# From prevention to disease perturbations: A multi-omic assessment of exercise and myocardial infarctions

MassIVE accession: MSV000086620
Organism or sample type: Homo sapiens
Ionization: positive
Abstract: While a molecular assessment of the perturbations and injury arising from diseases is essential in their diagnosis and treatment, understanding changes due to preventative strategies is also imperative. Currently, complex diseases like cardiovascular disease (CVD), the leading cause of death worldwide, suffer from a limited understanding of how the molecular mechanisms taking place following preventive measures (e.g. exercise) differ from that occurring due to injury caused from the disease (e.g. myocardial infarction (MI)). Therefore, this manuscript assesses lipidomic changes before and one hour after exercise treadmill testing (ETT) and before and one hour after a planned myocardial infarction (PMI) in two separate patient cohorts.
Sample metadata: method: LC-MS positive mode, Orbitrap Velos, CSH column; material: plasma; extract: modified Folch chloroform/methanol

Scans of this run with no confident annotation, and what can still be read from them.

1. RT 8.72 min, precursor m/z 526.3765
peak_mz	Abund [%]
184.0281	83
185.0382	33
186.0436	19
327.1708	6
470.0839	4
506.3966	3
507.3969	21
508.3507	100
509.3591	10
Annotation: Ion formula probably C26H55NO7P+. What was isolated is the M+2 isotope of that ion. Confidence 0.62.

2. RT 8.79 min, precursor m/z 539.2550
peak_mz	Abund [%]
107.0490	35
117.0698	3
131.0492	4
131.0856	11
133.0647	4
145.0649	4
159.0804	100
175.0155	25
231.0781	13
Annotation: Low-mass fragments fit 131.0856 C10H11+, 107.0490 C7H7O+. Formula candidates: C31H40O6P+ 0.43. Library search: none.

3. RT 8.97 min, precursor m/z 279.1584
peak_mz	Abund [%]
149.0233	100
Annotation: Likely formula C16H22O4 ([M+H]+, ion C16H23O4+). Likely class: Benzene and substituted derivatives. Confidence 0.99.
Possible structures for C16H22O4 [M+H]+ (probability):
Dibutyl phthalate, CCCCOC(=O)c1ccccc1C(=O)OCCCC (0.30)
Diisobutyl phthalate, CC(C)COC(=O)c1ccccc1C(=O)OCC(C)C (0.07)
MEHP, CCCCC(CC)COC(=O)c1ccccc1C(=O)O (0.05)
not listed (0.58)
Peak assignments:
149.0233 C8H5O3+ loss of C8H18O
